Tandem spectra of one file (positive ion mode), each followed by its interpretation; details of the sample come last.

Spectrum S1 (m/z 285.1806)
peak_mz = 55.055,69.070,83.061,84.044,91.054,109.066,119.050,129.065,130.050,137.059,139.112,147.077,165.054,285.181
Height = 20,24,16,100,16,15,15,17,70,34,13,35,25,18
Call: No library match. No confident formula. By mass alone: 147.077 C5H11N2O3+, 139.112 C9H15O+, 130.050 C5H8NO3+, 129.065 C5H9N2O2+, 91.054 C7H7+, 84.044 C4H6NO+, 83.061 C4H7N2+, 69.070 C5H9+, 55.055 C4H7+. Eluted at 3.9 min.

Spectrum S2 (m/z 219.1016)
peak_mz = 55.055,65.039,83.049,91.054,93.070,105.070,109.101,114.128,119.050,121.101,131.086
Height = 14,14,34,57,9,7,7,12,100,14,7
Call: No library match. No confident formula. By mass alone: 131.086 C10H11+, 121.101 C9H13+, 109.101 C8H13+, 105.070 C8H9+, 93.070 C7H9+, 91.054 C7H7+, 83.049 C5H7O+, 65.039 C5H5+, 55.055 C4H7+. Eluted at 3.9 min.

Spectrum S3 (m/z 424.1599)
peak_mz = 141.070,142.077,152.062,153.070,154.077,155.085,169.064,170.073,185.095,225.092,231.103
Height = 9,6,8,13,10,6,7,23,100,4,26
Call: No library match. No confident formula. By mass alone: 155.085 C12H11+, 141.070 C11H9+. Eluted at 3.9 min.

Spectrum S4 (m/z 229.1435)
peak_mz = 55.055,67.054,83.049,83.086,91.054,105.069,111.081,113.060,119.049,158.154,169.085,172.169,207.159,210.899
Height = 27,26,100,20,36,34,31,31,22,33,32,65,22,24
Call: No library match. No confident formula. By mass alone: 113.060 C6H9O2+, 111.081 C7H11O+, 83.086 C6H11+, 83.049 C5H7O+, 67.054 C5H7+, 55.055 C4H7+. Eluted at 4.0 min.

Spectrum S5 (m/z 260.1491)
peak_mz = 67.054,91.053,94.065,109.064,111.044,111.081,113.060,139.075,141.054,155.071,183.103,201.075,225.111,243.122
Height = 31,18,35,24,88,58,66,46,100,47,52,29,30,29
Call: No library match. No confident formula. By mass alone: 155.071 C8H11O3+, 113.060 C6H9O2+, 111.081 C7H11O+, 111.044 C6H7O2+, 109.064 C7H9O+, 94.065 C6H8N+, 67.054 C5H7+. Eluted at 4.0 min.

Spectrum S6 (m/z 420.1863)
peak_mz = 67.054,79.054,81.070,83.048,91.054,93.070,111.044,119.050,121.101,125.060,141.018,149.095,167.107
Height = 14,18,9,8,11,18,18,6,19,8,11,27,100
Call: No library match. No confident formula. By mass alone: 167.107 C10H15O2+, 125.060 C7H9O2+, 121.101 C9H13+, 111.044 C6H7O2+, 93.070 C7H9+, 91.054 C7H7+, 81.070 C6H9+, 79.054 C6H7+, 67.054 C5H7+. Eluted at 4.0 min.

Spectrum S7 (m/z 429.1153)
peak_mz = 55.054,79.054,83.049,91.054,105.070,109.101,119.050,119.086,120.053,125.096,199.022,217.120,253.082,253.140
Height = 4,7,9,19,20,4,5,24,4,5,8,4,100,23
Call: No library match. No confident formula. By mass alone: 125.096 C8H13O+, 119.086 C9H11+, 105.070 C8H9+, 91.054 C7H7+, 83.049 C5H7O+, 79.054 C6H7+. Eluted at 4.0 min.

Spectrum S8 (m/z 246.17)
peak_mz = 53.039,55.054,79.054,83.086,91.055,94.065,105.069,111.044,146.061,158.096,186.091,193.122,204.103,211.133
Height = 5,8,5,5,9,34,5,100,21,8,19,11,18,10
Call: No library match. No confident formula. By mass alone: 55.054 C4H7+. Eluted at 4.1 min.

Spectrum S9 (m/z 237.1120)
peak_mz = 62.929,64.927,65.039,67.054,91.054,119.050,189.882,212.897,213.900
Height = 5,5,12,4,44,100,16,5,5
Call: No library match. No confident formula. By mass alone: 91.054 C7H7+, 65.039 C5H5+. Eluted at 4.1 min.

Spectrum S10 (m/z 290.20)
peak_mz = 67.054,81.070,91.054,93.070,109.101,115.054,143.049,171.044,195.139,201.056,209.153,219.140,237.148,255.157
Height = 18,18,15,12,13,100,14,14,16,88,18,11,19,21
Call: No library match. No confident formula. By mass alone: 109.101 C8H13+, 81.070 C6H9+, 67.054 C5H7+. Eluted at 4.1 min.

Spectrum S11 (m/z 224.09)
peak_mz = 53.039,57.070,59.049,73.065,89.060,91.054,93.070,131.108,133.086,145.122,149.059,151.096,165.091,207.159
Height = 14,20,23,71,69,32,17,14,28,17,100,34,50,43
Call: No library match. No confident formula. By mass alone: 133.086 C6H13O3+, 93.070 C7H9+, 91.054 C7H7+, 89.060 C4H9O2+, 73.065 C4H9O+, 59.049 C3H7O+, 57.070 C4H9+, 53.039 C4H5+. Eluted at 4.1 min.

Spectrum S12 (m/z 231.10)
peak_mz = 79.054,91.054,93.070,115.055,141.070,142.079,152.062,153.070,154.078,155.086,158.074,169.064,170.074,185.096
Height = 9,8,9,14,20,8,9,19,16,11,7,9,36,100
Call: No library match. No confident formula. By mass alone: 155.086 C12H11+, 141.070 C11H9+, 115.055 C9H7+, 93.070 C7H9+, 91.054 C7H7+, 79.054 C6H7+. Eluted at 4.1 min.

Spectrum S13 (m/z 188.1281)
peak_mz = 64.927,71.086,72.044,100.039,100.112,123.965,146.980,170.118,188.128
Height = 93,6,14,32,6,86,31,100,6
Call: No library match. No confident formula. By mass alone: 170.118 C9H16NO2+, 100.112 C6H14N+, 100.039 C4H6NO2+, 72.044 C3H6NO+, 71.086 C5H11+. Eluted at 4.1 min.

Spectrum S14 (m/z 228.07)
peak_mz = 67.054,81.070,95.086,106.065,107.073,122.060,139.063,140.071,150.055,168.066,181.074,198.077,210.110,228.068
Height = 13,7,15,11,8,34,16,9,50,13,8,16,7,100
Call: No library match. No confident formula. By mass alone: 168.066 C8H10NO3+, 140.071 C7H10NO2+, 122.060 C7H8NO+, 106.065 C7H8N+, 95.086 C7H11+, 81.070 C6H9+, 67.054 C5H7+. Eluted at 4.1 min.

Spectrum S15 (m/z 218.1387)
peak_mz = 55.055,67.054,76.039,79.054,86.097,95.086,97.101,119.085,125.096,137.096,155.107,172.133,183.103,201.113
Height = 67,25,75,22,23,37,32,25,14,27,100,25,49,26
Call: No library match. No confident formula. By mass alone: 125.096 C8H13O+, 97.101 C7H13+, 95.086 C7H11+, 86.097 C5H12N+, 76.039 C2H6NO2+, 67.054 C5H7+, 55.055 C4H7+. Eluted at 4.2 min.

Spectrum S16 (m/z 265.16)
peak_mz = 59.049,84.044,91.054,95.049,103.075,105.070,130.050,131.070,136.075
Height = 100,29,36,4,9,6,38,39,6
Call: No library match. No confident formula. By mass alone: 105.070 C8H9+, 103.075 C5H11O2+, 91.054 C7H7+, 59.049 C3H7O+. Eluted at 4.2 min.

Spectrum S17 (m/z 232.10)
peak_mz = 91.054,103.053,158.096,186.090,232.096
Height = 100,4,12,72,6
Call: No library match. No confident formula. Eluted at 4.2 min.

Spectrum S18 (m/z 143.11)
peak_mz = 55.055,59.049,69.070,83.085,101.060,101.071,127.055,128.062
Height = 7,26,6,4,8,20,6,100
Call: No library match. No confident formula. Eluted at 4.2 min.

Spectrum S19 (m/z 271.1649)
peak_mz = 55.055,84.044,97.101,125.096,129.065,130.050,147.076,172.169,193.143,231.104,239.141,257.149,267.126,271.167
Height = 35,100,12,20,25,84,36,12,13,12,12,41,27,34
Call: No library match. No confident formula. By mass alone: 147.076 C5H11N2O3+, 130.050 C5H8NO3+, 97.101 C7H13+, 84.044 C4H6NO+, 55.055 C4H7+. Eluted at 4.2 min.

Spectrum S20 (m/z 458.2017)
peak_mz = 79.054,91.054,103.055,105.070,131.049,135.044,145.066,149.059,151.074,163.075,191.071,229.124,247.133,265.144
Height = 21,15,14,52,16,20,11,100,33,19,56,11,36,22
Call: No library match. No confident formula. By mass alone: 105.070 C8H9+, 103.055 C8H7+, 91.054 C7H7+, 79.054 C6H7+. Eluted at 4.2 min.

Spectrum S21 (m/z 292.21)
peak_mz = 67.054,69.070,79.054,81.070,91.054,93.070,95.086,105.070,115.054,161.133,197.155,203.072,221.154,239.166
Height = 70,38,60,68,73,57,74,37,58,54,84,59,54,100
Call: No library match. No confident formula. By mass alone: 161.133 C12H17+, 105.070 C8H9+, 95.086 C7H11+, 93.070 C7H9+, 91.054 C7H7+, 81.070 C6H9+, 79.054 C6H7+, 69.070 C5H9+, 67.054 C5H7+. Eluted at 4.2 min.

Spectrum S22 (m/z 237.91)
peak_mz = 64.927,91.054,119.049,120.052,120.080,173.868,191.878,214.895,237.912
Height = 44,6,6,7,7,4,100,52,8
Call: Reads as inorganic or metal-containing ion. Estimated probability 0.80. Eluted at 4.2 min.

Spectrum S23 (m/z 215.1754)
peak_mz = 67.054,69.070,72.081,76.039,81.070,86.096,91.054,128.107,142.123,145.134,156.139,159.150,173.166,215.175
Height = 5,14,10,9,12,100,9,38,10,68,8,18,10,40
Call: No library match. No confident formula. By mass alone: 159.150 C8H19N2O+, 156.139 C9H18NO+, 145.134 C7H17N2O+, 128.107 C7H14NO+, 86.096 C5H12N+, 81.070 C6H9+, 76.039 C2H6NO2+, 72.081 C4H10N+, 69.070 C5H9+. Eluted at 4.2 min.

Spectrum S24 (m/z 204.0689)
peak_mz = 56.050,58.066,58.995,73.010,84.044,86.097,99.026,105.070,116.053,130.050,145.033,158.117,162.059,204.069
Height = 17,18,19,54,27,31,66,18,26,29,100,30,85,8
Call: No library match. No confident formula. By mass alone: 130.050 C5H8NO3+, 86.097 C5H12N+, 84.044 C4H6NO+, 58.066 C3H8N+, 56.050 C3H6N+. Eluted at 4.3 min.

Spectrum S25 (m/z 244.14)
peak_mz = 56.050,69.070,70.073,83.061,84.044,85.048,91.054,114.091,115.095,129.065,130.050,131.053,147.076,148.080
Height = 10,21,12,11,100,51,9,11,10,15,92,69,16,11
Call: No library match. No confident formula. By mass alone: 147.076 C5H11N2O3+, 114.091 C6H12NO+, 83.061 C4H7N2+. Eluted at 4.3 min.

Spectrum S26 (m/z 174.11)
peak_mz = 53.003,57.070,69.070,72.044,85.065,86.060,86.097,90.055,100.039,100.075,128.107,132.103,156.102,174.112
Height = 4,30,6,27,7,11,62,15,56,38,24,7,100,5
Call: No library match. No confident formula. By mass alone: 100.075 C5H10NO+, 100.039 C4H6NO2+. Eluted at 4.3 min.

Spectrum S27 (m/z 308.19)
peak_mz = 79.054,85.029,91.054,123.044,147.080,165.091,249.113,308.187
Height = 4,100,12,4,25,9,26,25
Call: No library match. No confident formula. By mass alone: 91.054 C7H7+, 85.029 C4H5O2+. Eluted at 4.3 min.

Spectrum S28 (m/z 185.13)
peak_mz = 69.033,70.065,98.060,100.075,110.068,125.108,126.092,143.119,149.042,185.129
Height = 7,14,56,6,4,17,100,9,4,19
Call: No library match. No confident formula. By mass alone: 126.092 C7H12NO+, 125.108 C7H13N2+, 100.075 C5H10NO+, 98.060 C5H8NO+, 70.065 C4H8N+, 69.033 C4H5O+. Eluted at 4.3 min.

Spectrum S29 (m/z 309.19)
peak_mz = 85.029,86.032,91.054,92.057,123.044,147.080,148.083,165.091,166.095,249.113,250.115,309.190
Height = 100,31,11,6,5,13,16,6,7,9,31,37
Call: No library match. No confident formula. By mass alone: 91.054 C7H7+, 85.029 C4H5O2+. Eluted at 4.3 min.

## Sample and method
Species: Homo sapiens
Acquired on: Q Exactive
Sample metadata: material: urine; clinical group: resistant hypertension patients; extract: chloroform/methanol/water (1:3:1); smoking: NonSmoker; method: pHILIC, Q Exactive, positive mode MS/MS
Study: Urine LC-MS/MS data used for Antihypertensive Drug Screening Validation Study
